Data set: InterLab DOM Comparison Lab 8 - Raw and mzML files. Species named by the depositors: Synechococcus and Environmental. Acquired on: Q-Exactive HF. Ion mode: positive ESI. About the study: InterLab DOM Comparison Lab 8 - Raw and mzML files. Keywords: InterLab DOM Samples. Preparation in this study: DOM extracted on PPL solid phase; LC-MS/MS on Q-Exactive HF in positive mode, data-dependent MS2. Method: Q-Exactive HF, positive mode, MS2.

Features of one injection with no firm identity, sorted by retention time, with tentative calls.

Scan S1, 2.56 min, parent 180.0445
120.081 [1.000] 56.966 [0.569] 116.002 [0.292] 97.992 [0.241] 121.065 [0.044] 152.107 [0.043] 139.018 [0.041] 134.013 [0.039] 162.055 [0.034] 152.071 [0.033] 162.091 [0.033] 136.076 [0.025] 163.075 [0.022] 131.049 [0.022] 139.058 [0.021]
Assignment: Likely calcium adduct ion: CaC6H10N3O+.

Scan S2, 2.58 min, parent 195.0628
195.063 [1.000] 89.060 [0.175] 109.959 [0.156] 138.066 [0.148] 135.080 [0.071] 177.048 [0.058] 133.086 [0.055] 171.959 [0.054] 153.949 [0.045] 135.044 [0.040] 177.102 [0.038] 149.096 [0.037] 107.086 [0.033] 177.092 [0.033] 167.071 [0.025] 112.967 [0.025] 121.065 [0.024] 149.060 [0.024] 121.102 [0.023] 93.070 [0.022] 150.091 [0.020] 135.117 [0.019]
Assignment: C8H12NaO4+; most likely C8H12O4 as [M+Na]+. No structure assigned.

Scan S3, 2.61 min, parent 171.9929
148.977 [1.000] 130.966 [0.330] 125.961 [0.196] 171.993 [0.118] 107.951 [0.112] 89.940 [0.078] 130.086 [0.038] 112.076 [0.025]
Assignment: Likely inorganic or metal-containing ion.

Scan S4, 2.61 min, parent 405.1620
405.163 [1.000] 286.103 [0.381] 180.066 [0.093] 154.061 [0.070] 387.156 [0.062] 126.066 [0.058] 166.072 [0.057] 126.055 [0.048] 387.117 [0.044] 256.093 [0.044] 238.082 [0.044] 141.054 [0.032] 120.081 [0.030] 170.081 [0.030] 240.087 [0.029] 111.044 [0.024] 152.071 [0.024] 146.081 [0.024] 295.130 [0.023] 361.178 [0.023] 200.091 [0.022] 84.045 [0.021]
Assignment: Small ions: 166.072 C6H8N5O+, 154.061 C6H8N3O2+, 152.071 C8H10NO2+, 146.081 C6H12NO3+, 126.066 C5H8N3O+, 126.055 C6H8NO2+, 120.081 C8H10N+, 111.044 C6H7O2+, 84.045 C4H6NO+.

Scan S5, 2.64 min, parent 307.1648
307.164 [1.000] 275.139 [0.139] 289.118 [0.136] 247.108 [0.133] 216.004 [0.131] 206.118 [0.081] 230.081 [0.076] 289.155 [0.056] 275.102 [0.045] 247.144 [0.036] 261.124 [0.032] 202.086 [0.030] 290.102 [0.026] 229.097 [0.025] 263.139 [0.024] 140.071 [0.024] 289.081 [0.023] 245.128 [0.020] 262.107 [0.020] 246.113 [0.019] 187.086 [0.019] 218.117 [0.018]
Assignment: Tentative composition C16H23N2O4+.
Annotated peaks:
- 307.164 precursor
- 289.155 C16H21N2O3+ (H2O lost)
- 275.139 C15H19N2O3+ (CH4O lost)
- 263.139 C14H19N2O3+ (C2H4O lost)
- 262.107 C14H16NO4+ (C2H7N lost)
- 261.124 C14H17N2O3+ (C2H6O lost)
- 247.144 C14H19N2O2+ (C2H4O2 lost)
- 247.108 C13H15N2O3+ (C3H8O lost)
- 246.113 C14H16NO3+ (C2H7NO lost)
- 245.128 C14H17N2O2+ (C2H6O2 lost)
- 230.081 C13H12NO3+ (C3H11NO lost)
- 229.097 C13H13N2O2+ (C3H10O2 lost)
- 218.117 C13H16NO2+ (C3H7NO2 lost)
- 206.118 C12H16NO2+ (C4H7NO2 lost)
- 202.086 C12H12NO2+ (C4H11NO2 lost)
- 187.086 C11H11N2O+ (C5H12O3 lost)
- 140.071 C7H10NO2+ (C9H13NO2 lost)

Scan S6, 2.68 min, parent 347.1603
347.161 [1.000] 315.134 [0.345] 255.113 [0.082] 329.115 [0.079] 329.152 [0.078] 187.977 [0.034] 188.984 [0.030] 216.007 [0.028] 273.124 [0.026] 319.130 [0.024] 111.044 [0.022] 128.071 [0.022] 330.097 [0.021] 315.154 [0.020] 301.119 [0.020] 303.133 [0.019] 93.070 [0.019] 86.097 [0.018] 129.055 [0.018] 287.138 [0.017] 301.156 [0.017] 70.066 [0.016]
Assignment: C18H23N2O5+; most likely C18H22N2O5 as [M+H]+. No structure assigned.
Annotated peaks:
- 347.161 precursor
- 319.130 C16H19N2O5+ (C2H4 lost)
- 315.134 C17H19N2O4+ (CH4O lost)
- 301.119 C16H17N2O4+ (C2H6O lost)
- 273.124 C15H17N2O3+ (C3H6O2 lost)
- 255.113 C15H15N2O2+ (C3H8O3 lost)
- 129.055 C6H9O3+
- 128.071 C6H10NO2+
- 111.044 C6H7O2+
- 93.070 C7H9+
- 86.097 C5H12N+
- 70.066 C4H8N+

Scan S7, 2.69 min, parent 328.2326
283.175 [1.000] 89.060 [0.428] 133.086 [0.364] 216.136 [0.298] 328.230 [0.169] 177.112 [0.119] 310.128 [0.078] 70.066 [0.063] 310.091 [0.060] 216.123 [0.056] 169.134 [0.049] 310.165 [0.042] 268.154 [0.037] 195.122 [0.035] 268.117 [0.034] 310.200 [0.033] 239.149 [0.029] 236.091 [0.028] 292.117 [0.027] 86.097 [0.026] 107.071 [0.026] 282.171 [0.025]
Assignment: [M+NH4]+ of C14H30O7; best candidate, uncertain: CCOCCOCCOCCOCCOCCOCCO. Likely class: Organooxygen compounds.
Annotated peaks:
- 328.230 precursor
- 283.175 C12H27O7+ (C2H7N lost)
- 177.112 C8H17O4+ (C6H17NO3 lost)
- 133.086 C6H13O3+ (C8H21NO4 lost)
- 89.060 C4H9O2+
Ranked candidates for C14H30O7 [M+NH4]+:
- CCOCCOCCOCCOCCOCCOCCO, p=0.58
- not listed, p=0.42

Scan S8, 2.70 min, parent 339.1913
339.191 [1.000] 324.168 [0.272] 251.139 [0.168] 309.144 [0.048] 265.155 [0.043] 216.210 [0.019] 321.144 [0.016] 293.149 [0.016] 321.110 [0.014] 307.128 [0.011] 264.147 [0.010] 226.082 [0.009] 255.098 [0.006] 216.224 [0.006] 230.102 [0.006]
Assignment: Tentative composition C17H27N2O5+.
Annotated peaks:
- 339.191 precursor
- 324.168 C16H24N2O5+•
- 309.144 C15H21N2O5+ (C2H6 lost)
- 265.155 C14H21N2O3+ (C3H6O2 lost)
- 251.139 C13H19N2O3+ (C4H8O2 lost)

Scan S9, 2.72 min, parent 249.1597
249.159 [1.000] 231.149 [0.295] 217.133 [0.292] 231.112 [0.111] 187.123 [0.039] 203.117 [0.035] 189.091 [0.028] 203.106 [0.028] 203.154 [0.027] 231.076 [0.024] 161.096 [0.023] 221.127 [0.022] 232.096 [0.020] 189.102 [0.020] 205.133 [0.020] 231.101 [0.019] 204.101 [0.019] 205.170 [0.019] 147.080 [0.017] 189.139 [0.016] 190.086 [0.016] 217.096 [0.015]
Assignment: C14H21N2O2+; most likely C14H20N2O2 as [M+H]+. No structure assigned.
Annotated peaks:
- 249.159 precursor
- 231.149 C14H19N2O+ (H2O lost)
- 217.133 C13H17N2O+ (CH4O lost)
- 205.170 C13H21N2+ (CO2 lost)
- 205.133 C12H17N2O+ (C2H4O lost)
- 203.154 C13H19N2+ (CH2O2 lost)
- 203.117 C12H15N2O+ (C2H6O lost)
- 203.106 C13H15O2+ (CH6N2 lost)
- 190.086 C11H12NO2+ (C3H9N lost)
- 189.139 C12H17N2+ (C2H4O2 lost)
- 189.102 C11H13N2O+ (C3H8O lost)
- 189.091 C12H13O2+ (C2H8N2 lost)
- 187.123 C12H15N2+ (C2H6O2 lost)
- 161.096 C11H13O+ (C3H8N2O lost)
- 147.080 C10H11O+ (C4H10N2O lost)

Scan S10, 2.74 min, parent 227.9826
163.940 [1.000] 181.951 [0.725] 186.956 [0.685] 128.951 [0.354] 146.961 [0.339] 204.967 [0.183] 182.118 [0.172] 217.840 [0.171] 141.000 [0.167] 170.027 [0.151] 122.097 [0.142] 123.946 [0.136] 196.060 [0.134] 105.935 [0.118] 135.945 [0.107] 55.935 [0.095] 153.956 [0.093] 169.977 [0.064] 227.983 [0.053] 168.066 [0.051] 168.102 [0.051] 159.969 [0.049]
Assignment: Likely inorganic or metal-containing ion.

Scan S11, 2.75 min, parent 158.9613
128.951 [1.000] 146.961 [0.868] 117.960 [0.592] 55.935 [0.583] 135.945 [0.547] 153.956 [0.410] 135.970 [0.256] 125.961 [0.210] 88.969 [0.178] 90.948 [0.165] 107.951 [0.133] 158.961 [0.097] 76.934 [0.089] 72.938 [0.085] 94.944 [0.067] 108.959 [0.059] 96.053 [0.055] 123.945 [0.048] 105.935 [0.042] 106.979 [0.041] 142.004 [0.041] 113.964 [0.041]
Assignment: Likely inorganic or metal-containing ion.

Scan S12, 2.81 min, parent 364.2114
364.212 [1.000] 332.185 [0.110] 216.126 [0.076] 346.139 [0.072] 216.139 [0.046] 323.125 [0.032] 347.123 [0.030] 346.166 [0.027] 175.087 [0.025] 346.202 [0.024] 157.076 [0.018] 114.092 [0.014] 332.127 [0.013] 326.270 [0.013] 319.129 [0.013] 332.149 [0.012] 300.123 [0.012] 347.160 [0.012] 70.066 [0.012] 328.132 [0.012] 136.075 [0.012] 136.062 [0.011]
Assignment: Tentative composition C20H30NO5+.

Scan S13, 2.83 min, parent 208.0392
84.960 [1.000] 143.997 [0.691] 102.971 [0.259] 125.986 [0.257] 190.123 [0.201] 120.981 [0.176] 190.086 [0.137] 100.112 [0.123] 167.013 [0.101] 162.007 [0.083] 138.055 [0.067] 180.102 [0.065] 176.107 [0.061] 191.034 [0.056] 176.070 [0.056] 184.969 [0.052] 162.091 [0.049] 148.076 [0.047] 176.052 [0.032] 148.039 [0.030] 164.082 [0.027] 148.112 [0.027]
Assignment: Likely inorganic or metal-containing ion.

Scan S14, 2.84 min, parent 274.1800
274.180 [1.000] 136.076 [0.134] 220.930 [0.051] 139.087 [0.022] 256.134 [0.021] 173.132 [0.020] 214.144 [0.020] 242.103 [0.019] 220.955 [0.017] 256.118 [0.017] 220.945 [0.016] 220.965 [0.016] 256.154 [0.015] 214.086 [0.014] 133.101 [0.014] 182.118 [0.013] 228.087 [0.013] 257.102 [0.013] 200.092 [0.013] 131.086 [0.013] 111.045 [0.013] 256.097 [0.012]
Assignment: Composition C17H24NO2+; not identified further. This scan alone may not settle the call.

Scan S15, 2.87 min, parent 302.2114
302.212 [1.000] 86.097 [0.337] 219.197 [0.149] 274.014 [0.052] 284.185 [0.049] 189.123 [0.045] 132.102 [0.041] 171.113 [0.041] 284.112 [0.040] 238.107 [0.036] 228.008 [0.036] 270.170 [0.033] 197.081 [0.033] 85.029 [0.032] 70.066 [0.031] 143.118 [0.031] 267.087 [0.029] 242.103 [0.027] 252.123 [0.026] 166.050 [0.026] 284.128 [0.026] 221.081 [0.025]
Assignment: Tentative composition C19H28NO2+.
